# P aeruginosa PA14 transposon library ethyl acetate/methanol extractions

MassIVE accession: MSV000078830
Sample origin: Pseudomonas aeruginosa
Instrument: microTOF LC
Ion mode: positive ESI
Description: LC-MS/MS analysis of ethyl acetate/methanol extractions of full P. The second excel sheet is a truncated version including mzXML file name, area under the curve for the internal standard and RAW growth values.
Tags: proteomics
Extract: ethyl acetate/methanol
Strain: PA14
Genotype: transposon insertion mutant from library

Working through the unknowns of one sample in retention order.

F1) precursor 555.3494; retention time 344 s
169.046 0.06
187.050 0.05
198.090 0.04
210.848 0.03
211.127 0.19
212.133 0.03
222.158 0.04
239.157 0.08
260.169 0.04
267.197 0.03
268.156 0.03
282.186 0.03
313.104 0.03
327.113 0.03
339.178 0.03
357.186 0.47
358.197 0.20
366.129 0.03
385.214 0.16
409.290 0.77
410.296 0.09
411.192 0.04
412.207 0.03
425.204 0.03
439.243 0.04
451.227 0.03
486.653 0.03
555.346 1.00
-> Tentatively CCCCCCCCCC(CC(=O)O)OC(=O)CC(CCCCCCC)OC1OC(C)C(O)C(O)C1O or a related isomer (C28H52O9, [M+Na]+). Class: Fatty Acyls.
Possible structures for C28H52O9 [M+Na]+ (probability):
  CCCCCCCCCC(CC(=O)O)OC(=O)CC(CCCCCCC)OC1OC(C)C(O)C(O)C1O: 0.40
  CCCCCCCCCC(CC(=O)OC(CCCCCCC)CC(=O)O)OC1OC(C)C(O)C(O)C1O: 0.15
  not listed: 0.45
Assigned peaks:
  m/z 555.346 C28H52NaO9+ precursor
  m/z 409.290 C22H42NaO5+
  m/z 357.186 C16H30NaO7+
  m/z 267.197 C16H27O3+
  m/z 169.046 C6H10NaO4+

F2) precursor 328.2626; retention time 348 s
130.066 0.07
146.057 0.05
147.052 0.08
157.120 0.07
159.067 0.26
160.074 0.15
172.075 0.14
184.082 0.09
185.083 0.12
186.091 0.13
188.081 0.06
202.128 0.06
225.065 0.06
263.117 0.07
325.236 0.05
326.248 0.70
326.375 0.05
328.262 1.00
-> Composition C22H34NO+; not identified further.

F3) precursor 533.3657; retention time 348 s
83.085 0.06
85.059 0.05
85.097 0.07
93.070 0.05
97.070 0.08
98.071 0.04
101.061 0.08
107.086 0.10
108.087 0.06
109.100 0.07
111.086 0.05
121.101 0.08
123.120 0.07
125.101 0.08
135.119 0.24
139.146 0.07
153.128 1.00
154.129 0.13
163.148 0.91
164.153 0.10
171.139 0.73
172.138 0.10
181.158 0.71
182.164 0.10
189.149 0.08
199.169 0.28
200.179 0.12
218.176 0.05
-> Tentatively CCCCCCCCCC(CC(=O)OC(CCCCCCC)CC(=O)O)OC1OC(C)C(O)C(O)C1O or a related isomer (C28H52O9, [M+H]+). Class: Fatty Acyls.
Possible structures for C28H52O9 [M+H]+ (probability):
  CCCCCCCCCC(CC(=O)OC(CCCCCCC)CC(=O)O)OC1OC(C)C(O)C(O)C1O: 0.26
  CCCCCCCCCC(CC(=O)O)OC(=O)CC(CCCCCCC)OC1OC(C)C(O)C(O)C1O: 0.18
  not listed: 0.56
Assigned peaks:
  m/z 199.169 C12H23O2+
  m/z 189.149 C10H21O3+
  m/z 181.158 C12H21O+
  m/z 171.139 C10H19O2+
  m/z 163.148 C12H19+
  m/z 153.128 C10H17O+
  m/z 121.101 C9H13+
  m/z 109.100 C8H13+
  m/z 107.086 C8H11+
  m/z 101.061 C5H9O2+
  m/z 93.070 C7H9+
  m/z 83.085 C6H11+

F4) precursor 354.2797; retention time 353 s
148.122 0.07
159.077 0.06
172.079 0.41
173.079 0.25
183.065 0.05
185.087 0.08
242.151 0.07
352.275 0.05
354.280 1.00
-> Tentative composition C24H36NO+. A better scan would help confirm this.

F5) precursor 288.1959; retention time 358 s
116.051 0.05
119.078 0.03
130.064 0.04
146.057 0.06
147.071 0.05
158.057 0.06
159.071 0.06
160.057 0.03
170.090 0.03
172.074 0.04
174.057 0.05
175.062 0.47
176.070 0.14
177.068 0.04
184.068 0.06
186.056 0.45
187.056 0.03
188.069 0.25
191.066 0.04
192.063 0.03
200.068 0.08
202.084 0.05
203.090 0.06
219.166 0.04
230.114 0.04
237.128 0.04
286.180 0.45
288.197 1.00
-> Composition C18H26NO2+; not identified further.

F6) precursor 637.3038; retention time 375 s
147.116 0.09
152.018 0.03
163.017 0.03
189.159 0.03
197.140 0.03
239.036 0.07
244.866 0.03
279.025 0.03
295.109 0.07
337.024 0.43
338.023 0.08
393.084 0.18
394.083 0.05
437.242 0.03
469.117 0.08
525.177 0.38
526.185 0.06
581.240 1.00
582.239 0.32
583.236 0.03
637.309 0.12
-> Tentative composition C33H51O8P2+.
Possible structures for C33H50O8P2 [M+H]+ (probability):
  CC(C)(C)c1ccc(OP2(=O)OCC3(CO2)COP(=O)(Oc2ccc(C(C)(C)C)cc2C(C)(C)C)OC3)c(C(C)(C)C)c1: 0.47
  not listed: 0.53
Assigned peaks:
  m/z 637.309 C33H51O8P2+ precursor
  m/z 581.240 C29H43O8P2+ (C4H8 lost)
  m/z 525.177 C25H35O8P2+
  m/z 469.117 C21H27O8P2+
  m/z 393.084 C15H23O8P2+
  m/z 147.116 C11H15+

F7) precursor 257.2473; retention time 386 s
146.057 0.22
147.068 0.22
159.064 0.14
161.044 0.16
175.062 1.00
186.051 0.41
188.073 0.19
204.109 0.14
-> Tentative composition C16H33O2+. A better scan would help confirm this. Some main peaks are unassigned, so the spectrum may be mixed.

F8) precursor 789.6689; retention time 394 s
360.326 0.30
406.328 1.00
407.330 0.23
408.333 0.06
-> Tentative composition C46H90N2NaO6+.

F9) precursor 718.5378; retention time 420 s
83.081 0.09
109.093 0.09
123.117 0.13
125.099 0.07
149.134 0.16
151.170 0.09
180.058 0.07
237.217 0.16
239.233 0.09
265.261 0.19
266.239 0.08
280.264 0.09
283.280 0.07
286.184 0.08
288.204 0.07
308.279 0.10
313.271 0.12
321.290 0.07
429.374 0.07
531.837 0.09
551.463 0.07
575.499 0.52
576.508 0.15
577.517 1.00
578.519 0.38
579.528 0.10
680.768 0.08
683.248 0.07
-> Probably PE 34:1, C39H76NO8P, as [M+H]+.
Assigned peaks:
  m/z 577.517 C37H69O4+
  m/z 576.508 C33H71NO4P+
  m/z 313.271 C19H37O3+
  m/z 280.264 C18H34NO+
  m/z 149.134 C11H17+
  m/z 123.117 C9H15+

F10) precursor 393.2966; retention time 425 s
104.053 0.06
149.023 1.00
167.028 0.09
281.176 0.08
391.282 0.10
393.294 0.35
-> Tentative composition C22H42NaO4+. A better scan would help confirm this.

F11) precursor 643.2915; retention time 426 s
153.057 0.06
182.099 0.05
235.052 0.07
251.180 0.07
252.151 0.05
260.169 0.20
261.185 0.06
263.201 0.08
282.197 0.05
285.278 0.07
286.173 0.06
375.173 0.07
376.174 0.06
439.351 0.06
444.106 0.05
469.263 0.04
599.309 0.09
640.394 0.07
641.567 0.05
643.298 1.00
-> Tentative composition C33H50NaO7P2+. Another ion of the same compound would help confirm this.
Assigned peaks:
  m/z 643.298 C33H50NaO7P2+ precursor
  m/z 285.278 C18H37O2+
  m/z 251.180 C19H23+

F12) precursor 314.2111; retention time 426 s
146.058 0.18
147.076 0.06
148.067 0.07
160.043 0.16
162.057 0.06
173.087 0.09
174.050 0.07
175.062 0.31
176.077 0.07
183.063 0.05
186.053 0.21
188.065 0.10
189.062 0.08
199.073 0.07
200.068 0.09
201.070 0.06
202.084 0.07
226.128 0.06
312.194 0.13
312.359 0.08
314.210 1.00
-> Tentative composition C20H28NO2+. A better scan would help confirm this.

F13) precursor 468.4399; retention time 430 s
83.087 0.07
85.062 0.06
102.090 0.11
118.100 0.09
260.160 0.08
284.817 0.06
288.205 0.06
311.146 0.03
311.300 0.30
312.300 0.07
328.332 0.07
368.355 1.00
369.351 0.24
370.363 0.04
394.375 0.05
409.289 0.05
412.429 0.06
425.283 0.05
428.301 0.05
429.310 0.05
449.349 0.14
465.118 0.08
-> Tentatively CCCCCCCCCCCCCCCCCC(=O)OCCN1C(C)(C)CC(O)CC1(C)C or a related isomer (C29H57NO3, [M+H]+). Class: Fatty Acyls. A better scan would help confirm this.
Possible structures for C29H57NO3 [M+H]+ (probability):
  CCCCCCCCCCCCCCCCCC(=O)OCCN1C(C)(C)CC(O)CC1(C)C: 0.70
  not listed: 0.30
Assigned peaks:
  m/z 369.351 C27H45+ (C2H13NO3 lost)
  m/z 368.355 C23H46NO2+
  m/z 102.090 C5H12NO+
  m/z 83.087 C6H11+

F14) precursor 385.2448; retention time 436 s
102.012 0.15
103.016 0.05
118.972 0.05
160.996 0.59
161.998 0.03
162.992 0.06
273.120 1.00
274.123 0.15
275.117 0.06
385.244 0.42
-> Ion C19H37N4S2+, likely [M+H]+ of C19H36N4S2; structure open.
Possible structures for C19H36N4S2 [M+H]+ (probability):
  4,6-bis(octylsulfanyl)-1,3,5-triazin-2-amine, CCCCCCCCSc1nc(N)nc(SCCCCCCCC)n1: 0.23
  6-(dioctylamino)-1H-1,3,5-triazine-2,4-dithione, CCCCCCCCN(CCCCCCCC)c1nc(=S)[nH]c(=S)[nH]1: 0.09
  CCCCC(CC)CSc1nc(N)nc(SCC(CC)CCCC)n1 (in silico): 0.07
  6-[bis(2-ethylhexyl)amino]-1H-1,3,5-triazine-2,4-dithione, CCCCC(CC)CN(CC(CC)CCCC)c1nc(=S)[nH]c(=S)[nH]1: 0.03
  not listed: 0.58
Assigned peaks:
  m/z 385.244 C19H37N4S2+ precursor
  m/z 273.120 C11H21N4S2+
  m/z 118.972 C2H3N2S2+

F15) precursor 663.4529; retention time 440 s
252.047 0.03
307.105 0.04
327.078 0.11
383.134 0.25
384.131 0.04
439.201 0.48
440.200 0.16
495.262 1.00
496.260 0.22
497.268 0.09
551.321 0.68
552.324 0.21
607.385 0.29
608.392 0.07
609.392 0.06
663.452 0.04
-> Tentatively Tris(2,4-di-tert-butylphenyl)phosphate, CC(C)(C)c1ccc(OP(=O)(Oc2ccc(C(C)(C)C)cc2C(C)(C)C)Oc2ccc(C(C)(C)C)cc2C(C)(C)C)c(C(C)(C)C)c1 or a related isomer (C42H63O4P, [M+H]+). A better scan would help confirm this.
Possible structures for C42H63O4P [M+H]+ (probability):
  Tris(2,4-di-tert-butylphenyl)phosphate, CC(C)(C)c1ccc(OP(=O)(Oc2ccc(C(C)(C)C)cc2C(C)(C)C)Oc2ccc(C(C)(C)C)cc2C(C)(C)C)c(C(C)(C)C)c1: 0.23
  tris(2,5-ditert-butylphenyl) phosphate, CC(C)(C)c1ccc(C(C)(C)C)c(OP(=O)(Oc2cc(C(C)(C)C)ccc2C(C)(C)C)Oc2cc(C(C)(C)C)ccc2C(C)(C)C)c1: 0.03
  not listed: 0.74
Assigned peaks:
  m/z 663.452 C42H64O4P+ precursor
  m/z 607.385 C38H56O4P+ (C4H8 lost)
  m/z 495.262 C30H40O4P+
  m/z 439.201 C26H32O4P+
